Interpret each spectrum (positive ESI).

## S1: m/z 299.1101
81.0705 ... 36 = C6H9+ / 95.0497 ... 52 = C6H7O+ / 95.0860 ... 36 = C7H11+ / 109.0651 ... 43 = C7H9O+ / 123.0808 ... 35 / 211.0577 ... 56 = C8H12NaO5+ loss of C4H8O2 / 245.1539 ... 39 / 263.1639 ... 104 / 271.0786 ... 35 = C10H16NaO7+ loss of C2H4 / 299.1101 ... 999 = C12H20NaO7+ (precursor)
Interpretation: Best ion formula, uncertain: C12H20NaO7+. (p = 0.87). Eluted at 408 s.

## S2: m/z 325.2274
81.0705 ... 97 = C6H9+ / 84.0813 ... 165 = C5H10N+ / 86.0970 ... 999 = C5H12N+ / 91.0548 ... 650 = C7H7+ benzyl/tropylium / 95.0861 ... 103 = C7H11+ / 149.0575 ... 277 / 207.0992 ... 124 / 233.1652 ... 490 = C14H21N2O+ loss of C7H8 / 307.1901 ... 101 / 325.2294 ... 501 = C21H29N2O+ (precursor)
Interpretation: Likely Denatonium, CC[N+](CC)(CC(=O)Nc1c(C)cccc1C)Cc1ccccc1 (C21H29N2O, [M]+). (p = 0.79). Eluted at 416 s.
Structure candidates for C21H29N2O [M]+, most likely first: Denatonium, CC[N+](CC)(CC(=O)Nc1c(C)cccc1C)Cc1ccccc1: 0.79; not listed: 0.21

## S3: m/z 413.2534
93.0704 ... 679 = C7H9+ / 95.0861 ... 443 = C7H11+ / 97.0653 ... 420 = C6H9O+ / 109.0652 ... 683 = C7H9O+ / 111.0808 ... 521 = C7H11O+ / 125.0600 ... 480 = C7H9O2+ / 134.0727 ... 420 = C9H10O+• / 139.0755 ... 999 = C8H11O2+ / 159.1169 ... 552 = C12H15+ / 177.1275 ... 437 = C12H17O+
Interpretation: Ion C22H37O7+, likely [M+H]+ of C22H36O7; structure open. (p = 0.71). Eluted at 416 s.

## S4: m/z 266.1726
87.0447 ... 65 = C4H7O2+ / 119.0606 ... 117 / 121.1010 ... 44 / 195.0914 ... 93 / 231.0979 ... 37 / 231.1369 ... 50 / 248.1353 ... 44 / 248.1726 ... 52 / 249.1487 ... 55 / 266.1717 ... 999 = C13H25NNaO3+ (precursor)
Interpretation: The ion is C13H25NNaO3+. Another ion of the same compound would help confirm this. (p = 0.98). Eluted at 443 s.

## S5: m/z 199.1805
83.0861 ... 171 = C6H11+ / 93.0704 ... 185 = C7H9+ / 95.0860 ... 163 = C7H11+ / 97.0653 ... 215 = C6H9O+ / 100.0762 ... 804 = C5H10NO+ loss of C6H13N / 107.0859 ... 202 = C8H11+ loss of C3H12N2O / 121.1015 ... 233 / 125.0600 ... 226 / 135.0807 ... 155 / 199.1806 ... 999 = C11H23N2O+ (precursor)
Interpretation: Ion C11H23N2O+, likely [M+H]+ of C11H22N2O; structure open. (p = 0.89). Eluted at 447 s.

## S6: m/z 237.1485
95.0861 ... 412 = C7H11+ / 109.1016 ... 373 = C8H13+ / 121.1014 ... 368 / 133.1014 ... 358 / 159.1170 ... 383 = C12H15+ loss of C2H6O3 / 173.1326 ... 358 = C13H17+ loss of CH2O2 + H2O / 177.1276 ... 375 = C12H17O+ loss of C2H4O2 / 219.1387 ... 671 = C14H19O2+ loss of H2O / 219.1743 ... 908 / 237.1485 ... 999 = C14H21O3+ (precursor)
Interpretation: Ion C14H21O3+, likely [M+H]+ of C14H20O3; structure open. (p = 0.72). Eluted at 448 s.

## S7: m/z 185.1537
81.0705 ... 458 = C6H9+ / 84.9603 ... 924 / 85.0654 ... 314 = C5H9O+ / 93.0704 ... 625 = C7H9+ loss of C4H12O2 / 107.0859 ... 762 = C8H11+ loss of C3H10O2 / 109.1016 ... 999 = C8H13+ loss of C3H8O2 / 121.1015 ... 628 / 149.1326 ... 528 = C11H17+ loss of 2 H2O / 167.1067 ... 274 / 185.1540 ... 560 = C11H21O2+ (precursor)
Interpretation: Ion C11H21O2+, likely [M+H]+ of C11H20O2; structure open. (p = 0.88). Eluted at 451 s.

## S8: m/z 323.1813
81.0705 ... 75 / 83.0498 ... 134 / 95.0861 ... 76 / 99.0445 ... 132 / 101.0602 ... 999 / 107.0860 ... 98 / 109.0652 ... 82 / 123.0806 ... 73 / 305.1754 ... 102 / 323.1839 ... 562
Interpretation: Fragments with one fitting formula: 109.0652 C7H9O+, 107.0860 C8H11+, 101.0602 C5H9O2+, 99.0445 C5H7O2+, 95.0861 C7H11+, 83.0498 C5H7O+, 81.0705 C6H9+. Eluted at 452 s.

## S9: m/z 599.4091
100.0762 ... 532 = C5H10NO+ / 117.1026 ... 71 = C5H13N2O+ / 483.4312 ... 101 / 501.4417 ... 999 = C32H57N2O2+ loss of H2O4S / 519.4524 ... 93 = C32H59N2O3+ loss of SO3 / 599.4098 ... 264 = C32H59N2O6S+ (precursor)
Interpretation: Ion C32H59N2O6S+, likely [M+H]+ of C32H58N2O6S; structure open. (p = 0.82). Eluted at 455 s.
Structure candidates for C32H58N2O6S [M+H]+, most likely first: CC(=O)NCCCNC1CCC2(C)C(C1)CC(O)C1C2CCC2(C)C(C(C)CCC(OS(=O)(=O)O)C(C)C)CCC12 (in silico): 0.14; not listed: 0.86

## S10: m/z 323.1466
95.0859 ... 145 = C7H11+ / 99.0446 ... 235 = C5H7O2+ / 101.0601 ... 269 = C5H9O2+ / 107.0859 ... 163 = C8H11+ / 109.0651 ... 181 = C7H9O+ / 133.0624 ... 153 = C7H10NaO+ / 139.0365 ... 244 = C5H8NaO3+ / 191.1043 ... 999 = C10H16NaO2+ / 305.1740 ... 163 / 323.1464 ... 347 = C15H24NaO6+ (precursor)
Interpretation: Ion C15H24NaO6+, likely [M+Na]+ of C15H24O6; structure open. (p = 0.80). Eluted at 459 s.

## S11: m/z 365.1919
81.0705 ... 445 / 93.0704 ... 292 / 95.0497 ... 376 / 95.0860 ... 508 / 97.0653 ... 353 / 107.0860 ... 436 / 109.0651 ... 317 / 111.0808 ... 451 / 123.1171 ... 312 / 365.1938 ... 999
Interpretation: Fragments with one fitting formula: 123.1171 C9H15+, 111.0808 C7H11O+, 109.0651 C7H9O+, 107.0860 C8H11+, 97.0653 C6H9O+, 95.0860 C7H11+, 95.0497 C6H7O+, 93.0704 C7H9+, 81.0705 C6H9+. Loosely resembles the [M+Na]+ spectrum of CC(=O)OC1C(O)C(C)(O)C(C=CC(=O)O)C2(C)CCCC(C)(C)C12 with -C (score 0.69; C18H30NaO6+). Eluted at 466 s.

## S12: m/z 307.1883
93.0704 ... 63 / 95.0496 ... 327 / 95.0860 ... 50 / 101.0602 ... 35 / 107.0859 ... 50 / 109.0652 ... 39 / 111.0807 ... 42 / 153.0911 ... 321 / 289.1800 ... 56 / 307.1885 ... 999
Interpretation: Fragments with one fitting formula: 111.0807 C7H11O+, 109.0652 C7H9O+, 107.0859 C8H11+, 101.0602 C5H9O2+, 95.0860 C7H11+, 95.0496 C6H7O+, 93.0704 C7H9+. Ranked ion formulas (unconfirmed): C16H28NaO4+ 0.10. Eluted at 471 s.

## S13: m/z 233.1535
85.0290 ... 514 = C4H5O2+ / 85.0654 ... 561 = C5H9O+ / 119.0857 ... 223 = C9H11+ / 131.0341 ... 283 / 145.1011 ... 225 = C11H13+ loss of C4H8O2 / 159.1015 ... 603 / 173.0962 ... 293 = C12H13O+ loss of C3H8O / 173.1324 ... 257 = C13H17+ loss of C2H4O2 / 215.1431 ... 325 = C15H19O+ loss of H2O / 233.1534 ... 999 = C15H21O2+ (precursor)
Interpretation: The ion is C15H21O2+. (p = 1.00). Eluted at 480 s.

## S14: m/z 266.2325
97.1016 ... 83 = C7H13+ / 101.0964 ... 41 = C6H13O+ / 109.1015 ... 61 = C8H13+ / 115.1120 ... 659 = C7H15O+ / 117.0913 ... 399 = C6H13O2+ / 173.1536 ... 999 = C10H21O2+ loss of C3H11NO2 / 231.1380 ... 45 / 248.1726 ... 33 / 249.1497 ... 56 / 249.2059 ... 620 = C13H29O4+ loss of NH3
Interpretation: [M+NH4]+ of C13H28O4; best candidate, uncertain: Tri(propylene glycol) butyl ether, CCCCOCC(C)OCC(C)OCC(C)O. Likely class: Organooxygen compounds. (p = 0.69). Eluted at 481 s.
Structure candidates for C13H28O4 [M+NH4]+, most likely first: Tri(propylene glycol) butyl ether, CCCCOCC(C)OCC(C)OCC(C)O: 0.69; 3-[3-(3-butoxypropoxy)propoxy]propan-1-ol, CCCCOCCCOCCCOCCCO: 0.08; not listed: 0.23

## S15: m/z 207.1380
95.0860 ... 425 = C7H11+ / 105.0704 ... 548 = C8H9+ / 107.0860 ... 450 = C8H11+ / 119.0859 ... 619 = C9H11+ loss of C4H8O2 / 133.1014 ... 504 / 147.1169 ... 686 = C11H15+ loss of C2H4O2 / 161.1326 ... 505 = C12H17+ loss of CH2O2 / 189.1276 ... 494 = C13H17O+ loss of H2O / 189.1638 ... 723 / 207.1381 ... 999 = C13H19O2+ (precursor)
Interpretation: The ion is C13H19O2+. (p = 1.00). Eluted at 488 s.

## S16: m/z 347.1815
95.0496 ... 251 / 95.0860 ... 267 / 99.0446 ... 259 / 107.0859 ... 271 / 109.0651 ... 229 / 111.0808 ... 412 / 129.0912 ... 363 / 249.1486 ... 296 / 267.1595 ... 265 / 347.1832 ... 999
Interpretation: Fragments with one fitting formula: 129.0912 C7H13O2+, 111.0808 C7H11O+, 109.0651 C7H9O+, 107.0859 C8H11+, 99.0446 C5H7O2+, 95.0860 C7H11+, 95.0496 C6H7O+. Ranked ion formulas (unconfirmed): C15H27N2O7+ 0.34. Eluted at 494 s.

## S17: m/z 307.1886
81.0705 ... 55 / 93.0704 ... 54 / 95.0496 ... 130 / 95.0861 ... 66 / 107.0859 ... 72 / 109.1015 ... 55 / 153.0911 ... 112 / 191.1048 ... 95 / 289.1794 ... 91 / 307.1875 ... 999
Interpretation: Losses from the precursor: H2O to 289.1794. Fragments with one fitting formula: 109.1015 C8H13+, 107.0859 C8H11+, 95.0861 C7H11+, 95.0496 C6H7O+, 93.0704 C7H9+, 81.0705 C6H9+. Eluted at 510 s.

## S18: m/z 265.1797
81.0705 ... 436 = C6H9+ / 83.0861 ... 139 = C6H11+ / 95.0860 ... 651 = C7H11+ / 100.0761 ... 999 / 107.0860 ... 154 = C8H11+ / 109.1015 ... 610 = C8H13+ / 123.1171 ... 297 = C9H15+ / 137.1326 ... 281 = C10H17+ / 247.1690 ... 241 = C16H23O2+ loss of H2O / 265.1789 ... 451 = C16H25O3+ (precursor)
Interpretation: The ion is C16H25O3+. (p = 1.00). Eluted at 527 s.

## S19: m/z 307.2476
81.0705 ... 411 = C6H9+ / 95.0861 ... 631 = C7H11+ / 97.0653 ... 824 = C6H9O+ / 107.0859 ... 411 = C8H11+ / 109.0652 ... 432 = C7H9O+ / 115.1120 ... 778 = C7H15O+ / 117.0913 ... 695 = C6H13O2+ / 123.0806 ... 420 / 137.0962 ... 422 = C9H13O+ / 173.1537 ... 999 = C10H21O2+
Interpretation: Ion C16H35O5+, likely [M+H]+ of C16H34O5; structure open. (p = 0.89). Eluted at 539 s.
Structure candidates for C16H34O5 [M+H]+, most likely first: CCCCOCC(C)OCC(C)OCC(C)OCC(C)O: 0.10; 2-[2-[2-(2-butoxypropoxy)propoxy]propoxy]propan-1-ol, CCCCOC(C)COC(C)COC(C)COC(C)CO: 0.04; not listed: 0.86

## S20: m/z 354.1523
80.0239 ... 999 / 93.0316 ... 509 = C4H6NaO+ / 105.0315 ... 793 = C5H6NaO+ / 134.0703 ... 732 / 147.0781 ... 855 = C8H12NaO+ / 161.0937 ... 404 = C9H14NaO+ / 175.1095 ... 786 = C10H16NaO+ / 189.0885 ... 487 = C10H14NaO2+ / 265.1042 ... 264 / 291.1939 ... 343
Interpretation: Best ion formula, uncertain: C15H25NNaO7+. Another ion of the same compound would help confirm this. (p = 0.64). Eluted at 547 s.

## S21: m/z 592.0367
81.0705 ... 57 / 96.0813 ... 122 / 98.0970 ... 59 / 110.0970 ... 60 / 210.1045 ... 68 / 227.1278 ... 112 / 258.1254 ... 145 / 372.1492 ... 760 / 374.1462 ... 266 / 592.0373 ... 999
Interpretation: Fragments with one fitting formula: 110.0970 C7H12N+, 98.0970 C6H12N+, 96.0813 C6H10N+, 81.0705 C6H9+. Eluted at 549 s.

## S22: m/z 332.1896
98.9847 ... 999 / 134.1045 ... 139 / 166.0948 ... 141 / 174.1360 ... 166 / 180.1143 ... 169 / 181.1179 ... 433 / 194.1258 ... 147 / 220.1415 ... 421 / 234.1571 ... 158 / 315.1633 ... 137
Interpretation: Losses from the precursor: NH3 to 315.1633. Eluted at 554 s.

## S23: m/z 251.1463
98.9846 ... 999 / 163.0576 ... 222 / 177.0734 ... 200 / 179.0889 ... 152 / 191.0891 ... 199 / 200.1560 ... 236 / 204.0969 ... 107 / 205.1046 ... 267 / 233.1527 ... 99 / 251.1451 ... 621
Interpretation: Losses from the precursor: C2H6O to 205.1046. Eluted at 556 s.

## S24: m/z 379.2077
81.0705 ... 362 = C6H9+ / 95.0860 ... 413 = C7H11+ / 99.0446 ... 476 = C5H7O2+ / 107.0859 ... 940 = C8H11+ / 121.1014 ... 832 / 127.0756 ... 446 = C7H11O2+ / 139.1118 ... 404 = C9H15O+ / 149.0962 ... 402 = C10H13O+ / 167.1067 ... 999 = C10H15O2+ / 379.2079 ... 740 = C16H31N2O8+ (precursor)
Interpretation: Best ion formula, uncertain: C16H31N2O8+. This spectrum alone may not be enough to confirm it. (p = 0.60). Eluted at 557 s.

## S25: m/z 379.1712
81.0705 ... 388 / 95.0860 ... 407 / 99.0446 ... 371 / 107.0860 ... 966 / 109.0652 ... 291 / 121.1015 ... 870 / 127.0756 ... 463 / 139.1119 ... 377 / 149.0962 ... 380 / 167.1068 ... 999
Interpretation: Ranked ion formulas (unconfirmed): C15H27N2O9+ 0.75. The first would be C15H26N2O9 as [M+H]+. Assuming C15H27N2O9+: fragment formulas: 167.1068 C10H15O2+, 149.0962 C10H13O+, 139.1119 C9H15O+, 127.0756 C7H11O2+, 109.0652 C7H9O+, 107.0860 C8H11+, 99.0446 C5H7O2+, 95.0860 C7H11+, 81.0705 C6H9+. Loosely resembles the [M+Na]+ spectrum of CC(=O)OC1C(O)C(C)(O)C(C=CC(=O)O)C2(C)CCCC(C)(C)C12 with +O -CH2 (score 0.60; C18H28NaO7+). Eluted at 558 s.

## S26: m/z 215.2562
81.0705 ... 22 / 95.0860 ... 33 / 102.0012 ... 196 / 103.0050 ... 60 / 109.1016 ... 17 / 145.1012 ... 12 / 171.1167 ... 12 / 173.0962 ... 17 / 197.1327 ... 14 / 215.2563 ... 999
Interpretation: Unknown. Eluted at 564 s.

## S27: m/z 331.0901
119.0858 ... 437 = C9H11+ / 132.0934 ... 215 = C10H12+• / 133.1012 ... 593 / 173.1325 ... 472 = C13H17+ / 175.1117 ... 312 = C12H15O+ / 177.0910 ... 221 = C11H13O2+ / 192.1143 ... 217 = C12H16O2+• / 193.1223 ... 437 = C12H17O2+ / 215.1431 ... 287 = C15H19O+ / 233.1535 ... 999 = C15H21O2+ loss of H3BrO
Interpretation: Ion C15H24BrO3+, likely [M+H]+ of C15H23BrO3; structure open. (p = 0.75). Eluted at 565 s.
Structure candidates for C15H23BrO3 [M+H]+, most likely first: CC(=O)OCC12COC(CBr)C(C(C)=CC1C)C2C: 0.21; C=C1CC(O)C(Br)C(C)(C)C12C=CC(C)(OO)CC2: 0.03; CC1(C)C(Br)CC(O)C2(C)OC3COCC3=CCC12 (in silico): 0.03; not listed: 0.73

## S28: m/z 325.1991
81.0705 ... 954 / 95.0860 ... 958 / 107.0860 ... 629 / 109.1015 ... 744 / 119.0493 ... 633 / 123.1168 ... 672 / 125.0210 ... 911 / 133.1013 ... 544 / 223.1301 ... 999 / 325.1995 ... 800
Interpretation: Fragments with one fitting formula: 123.1168 C9H15+, 109.1015 C8H13+, 107.0860 C8H11+, 95.0860 C7H11+, 81.0705 C6H9+. Eluted at 566 s.

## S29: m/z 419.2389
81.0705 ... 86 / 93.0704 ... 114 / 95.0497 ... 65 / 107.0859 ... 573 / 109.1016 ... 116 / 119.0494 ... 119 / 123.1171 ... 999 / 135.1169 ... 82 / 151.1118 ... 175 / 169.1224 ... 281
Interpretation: Fragments with one fitting formula: 169.1224 C10H17O2+, 151.1118 C10H15O+, 135.1169 C10H15+, 123.1171 C9H15+, 109.1016 C8H13+, 107.0859 C8H11+, 95.0497 C6H7O+, 93.0704 C7H9+, 81.0705 C6H9+. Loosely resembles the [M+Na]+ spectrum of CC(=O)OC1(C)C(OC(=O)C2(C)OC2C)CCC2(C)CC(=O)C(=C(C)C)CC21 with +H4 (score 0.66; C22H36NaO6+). Eluted at 573 s.

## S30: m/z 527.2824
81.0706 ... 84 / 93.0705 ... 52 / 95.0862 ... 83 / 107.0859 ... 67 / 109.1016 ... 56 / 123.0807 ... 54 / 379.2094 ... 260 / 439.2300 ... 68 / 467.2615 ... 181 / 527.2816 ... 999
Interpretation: Losses from the precursor: C2H4O2 to 467.2615. Fragments with one fitting formula: 109.1016 C8H13+, 107.0859 C8H11+, 95.0862 C7H11+, 93.0705 C7H9+. Eluted at 574 s.

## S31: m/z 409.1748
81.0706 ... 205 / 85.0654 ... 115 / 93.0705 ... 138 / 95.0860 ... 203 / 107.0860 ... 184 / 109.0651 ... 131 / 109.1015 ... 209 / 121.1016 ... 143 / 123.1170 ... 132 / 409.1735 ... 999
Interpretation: Fragments with one fitting formula: 123.1170 C9H15+, 109.1015 C8H13+, 109.0651 C7H9O+, 107.0860 C8H11+, 95.0860 C7H11+, 93.0705 C7H9+, 85.0654 C5H9O+. Eluted at 575 s.

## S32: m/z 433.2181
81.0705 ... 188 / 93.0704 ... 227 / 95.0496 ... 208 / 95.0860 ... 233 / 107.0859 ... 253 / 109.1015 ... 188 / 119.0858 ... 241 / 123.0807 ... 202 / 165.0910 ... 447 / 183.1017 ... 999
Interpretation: Fragments with one fitting formula: 119.0858 C9H11+, 109.1015 C8H13+, 107.0859 C8H11+, 95.0860 C7H11+, 95.0496 C6H7O+, 93.0704 C7H9+, 81.0705 C6H9+. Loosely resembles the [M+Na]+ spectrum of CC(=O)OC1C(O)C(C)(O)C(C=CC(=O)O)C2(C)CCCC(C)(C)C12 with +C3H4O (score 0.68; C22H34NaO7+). Eluted at 576 s.

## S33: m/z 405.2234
81.0705 ... 634 = C6H9+ / 83.0498 ... 399 = C5H7O+ / 93.0704 ... 490 = C7H9+ / 95.0497 ... 385 = C6H7O+ / 95.0861 ... 638 = C7H11+ / 107.0859 ... 999 = C8H11+ / 109.1016 ... 639 = C8H13+ / 123.0807 ... 382 / 125.0964 ... 554 = C8H13O+ / 139.0755 ... 384 = C8H11O2+
Interpretation: Best ion formula, uncertain: C21H34NaO6+. Another ion of the same compound would help confirm this. (p = 0.66). Eluted at 582 s.

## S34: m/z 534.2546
87.0447 ... 129 = C4H7O2+ / 107.0860 ... 32 / 155.0704 ... 999 = C8H11O3+ / 173.0811 ... 73 = C8H13O4+ / 241.1069 ... 125 = C12H17O5+ / 259.1176 ... 96 = C12H19O6+ / 345.1543 ... 77 = C16H25O8+
Interpretation: [M+NH4]+ of C24H36O12; best candidate, uncertain: CC1CC(=O)OC(C)CC(=O)OC(C)CC(=O)OC(C)CC(=O)OC(C)CC(=O)OC(C)CC(=O)O1. (p = 0.59). Eluted at 586 s.
Structure candidates for C24H36O12 [M+NH4]+, most likely first: CC1CC(=O)OC(C)CC(=O)OC(C)CC(=O)OC(C)CC(=O)OC(C)CC(=O)OC(C)CC(=O)O1: 0.59; CCC1OC(=O)C(CC)OC(=O)C(CC)OC(=O)C(CC)OC(=O)C(CC)OC(=O)C(CC)OC1=O: 0.09; not listed: 0.32

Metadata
Source given for the study: Lingulodinium
Instrument: Q Exactive
Study design: Environmental metabolomics of seawater dissolved organic matter and sea spray aerosol collected during a spring dinoflagellate red tide at a coastal pier. Samples were taken on successive days to follow changes over the bloom.
Preparation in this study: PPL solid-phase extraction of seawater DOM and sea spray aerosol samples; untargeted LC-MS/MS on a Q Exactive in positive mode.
Setting: coastal pier, red tide bloom
Method: positive mode
Material: sea spray aerosol (PPL extracted)
Project: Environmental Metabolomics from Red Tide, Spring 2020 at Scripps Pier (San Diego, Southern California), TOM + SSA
